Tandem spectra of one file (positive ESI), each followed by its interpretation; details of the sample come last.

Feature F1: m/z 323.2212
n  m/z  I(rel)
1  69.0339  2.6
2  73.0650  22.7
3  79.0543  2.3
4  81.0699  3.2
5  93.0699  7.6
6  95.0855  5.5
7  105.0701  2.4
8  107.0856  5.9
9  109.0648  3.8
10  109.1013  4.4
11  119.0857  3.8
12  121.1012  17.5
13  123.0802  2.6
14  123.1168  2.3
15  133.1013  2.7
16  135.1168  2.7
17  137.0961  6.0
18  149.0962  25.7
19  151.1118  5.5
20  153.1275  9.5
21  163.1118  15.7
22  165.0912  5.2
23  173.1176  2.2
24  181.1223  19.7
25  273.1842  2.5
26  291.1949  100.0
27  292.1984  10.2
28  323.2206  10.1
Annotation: Fragments: 291.1949 C18H27O3+, 149.0962 C10H13O+, 73.0650 C4H9O+. A weak lead: FA 18:4;O2 methyl ester, C19H30O4, [M+H]+. (p = 0.54). Eluted at 3.7 min.

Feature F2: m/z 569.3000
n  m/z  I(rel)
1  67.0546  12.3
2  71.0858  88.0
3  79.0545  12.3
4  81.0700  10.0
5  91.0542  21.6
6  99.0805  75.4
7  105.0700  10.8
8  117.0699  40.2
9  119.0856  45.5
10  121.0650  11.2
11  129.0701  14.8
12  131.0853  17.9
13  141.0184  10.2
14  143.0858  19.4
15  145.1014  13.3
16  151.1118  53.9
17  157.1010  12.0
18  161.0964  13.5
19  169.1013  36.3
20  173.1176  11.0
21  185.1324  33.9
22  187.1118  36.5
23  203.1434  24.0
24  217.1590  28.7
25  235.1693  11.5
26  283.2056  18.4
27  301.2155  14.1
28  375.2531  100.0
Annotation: By mass alone: 151.1118 C10H15O+, 99.0805 C6H11O+, 71.0858 C5H11+. Eluted at 3.8 min.

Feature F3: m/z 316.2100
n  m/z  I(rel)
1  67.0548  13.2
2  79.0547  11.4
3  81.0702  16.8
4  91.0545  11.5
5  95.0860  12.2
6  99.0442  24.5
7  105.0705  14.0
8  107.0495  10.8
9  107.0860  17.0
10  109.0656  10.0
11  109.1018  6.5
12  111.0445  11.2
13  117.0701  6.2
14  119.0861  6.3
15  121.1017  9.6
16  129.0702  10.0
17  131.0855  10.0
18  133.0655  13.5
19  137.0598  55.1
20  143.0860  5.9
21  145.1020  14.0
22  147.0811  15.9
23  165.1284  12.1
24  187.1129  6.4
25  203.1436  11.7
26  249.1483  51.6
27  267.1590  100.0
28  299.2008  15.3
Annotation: Ion formula probably C16H30NO5+. This scan alone may not settle the call. (p = 0.79). Eluted at 3.7 min.

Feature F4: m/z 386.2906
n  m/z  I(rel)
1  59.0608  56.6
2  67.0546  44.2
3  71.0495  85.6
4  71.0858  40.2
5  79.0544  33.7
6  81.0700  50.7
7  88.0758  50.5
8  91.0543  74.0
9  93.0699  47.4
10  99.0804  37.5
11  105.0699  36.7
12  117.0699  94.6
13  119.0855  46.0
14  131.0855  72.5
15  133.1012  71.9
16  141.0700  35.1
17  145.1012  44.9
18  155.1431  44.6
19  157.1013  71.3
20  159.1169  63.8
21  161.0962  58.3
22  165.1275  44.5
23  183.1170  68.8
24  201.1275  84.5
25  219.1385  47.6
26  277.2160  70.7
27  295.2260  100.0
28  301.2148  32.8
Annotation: The ion is C21H40NO5+. This scan alone may not settle the call. (p = 0.93). Eluted at 3.6 min.

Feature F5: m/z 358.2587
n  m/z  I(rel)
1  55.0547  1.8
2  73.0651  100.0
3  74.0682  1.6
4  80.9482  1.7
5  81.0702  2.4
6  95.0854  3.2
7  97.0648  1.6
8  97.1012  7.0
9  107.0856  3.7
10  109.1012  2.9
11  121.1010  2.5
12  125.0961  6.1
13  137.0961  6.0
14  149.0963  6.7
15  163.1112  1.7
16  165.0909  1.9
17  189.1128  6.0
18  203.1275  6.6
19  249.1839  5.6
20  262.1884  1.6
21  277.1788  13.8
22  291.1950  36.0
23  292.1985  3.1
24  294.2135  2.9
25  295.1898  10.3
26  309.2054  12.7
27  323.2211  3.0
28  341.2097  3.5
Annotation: Main product ions: 309.2054 C18H29O4+, 291.1950 C18H27O3+, 277.1788 C17H25O3+, 73.0651 C4H9O+. Ion formula probably C19H36NO5+. (p = 0.65). Eluted at 3.7 min.

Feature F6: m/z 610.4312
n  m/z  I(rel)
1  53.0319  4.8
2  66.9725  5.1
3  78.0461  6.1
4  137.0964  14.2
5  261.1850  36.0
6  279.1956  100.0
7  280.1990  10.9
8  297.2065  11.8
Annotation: Ion formula probably C34H60NO8+. This ion alone may not settle the call. (p = 0.67). Eluted at 3.8 min.

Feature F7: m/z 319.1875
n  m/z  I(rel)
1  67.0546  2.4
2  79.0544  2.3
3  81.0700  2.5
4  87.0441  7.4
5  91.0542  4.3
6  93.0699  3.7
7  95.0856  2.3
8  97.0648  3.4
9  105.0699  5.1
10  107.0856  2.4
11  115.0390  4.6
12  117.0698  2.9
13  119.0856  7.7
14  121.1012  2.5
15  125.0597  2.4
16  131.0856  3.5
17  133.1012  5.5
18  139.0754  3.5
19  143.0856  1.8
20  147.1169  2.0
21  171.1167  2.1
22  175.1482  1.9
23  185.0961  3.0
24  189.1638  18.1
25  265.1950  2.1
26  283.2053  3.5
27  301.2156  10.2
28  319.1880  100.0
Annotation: Ion formula probably C17H28NaO4+. This ion alone may not settle the call. (p = 0.81). Eluted at 3.7 min.

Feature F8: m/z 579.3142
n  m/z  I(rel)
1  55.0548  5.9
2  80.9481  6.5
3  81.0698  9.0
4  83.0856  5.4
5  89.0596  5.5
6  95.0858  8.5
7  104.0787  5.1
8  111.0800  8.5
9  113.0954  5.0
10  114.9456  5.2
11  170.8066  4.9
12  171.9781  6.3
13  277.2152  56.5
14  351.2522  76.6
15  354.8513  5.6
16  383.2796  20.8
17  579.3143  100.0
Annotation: Ion formula probably C29H48NaO10+. This ion alone may not settle the call. (p = 0.57). Eluted at 3.7 min.

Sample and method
Source given for the study: environmental samples
MS platform: Q Exactive
Preparation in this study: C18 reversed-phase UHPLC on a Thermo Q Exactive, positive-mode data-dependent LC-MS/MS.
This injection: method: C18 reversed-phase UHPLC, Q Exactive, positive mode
Project: EMP 500 Metabolomics
Keywords: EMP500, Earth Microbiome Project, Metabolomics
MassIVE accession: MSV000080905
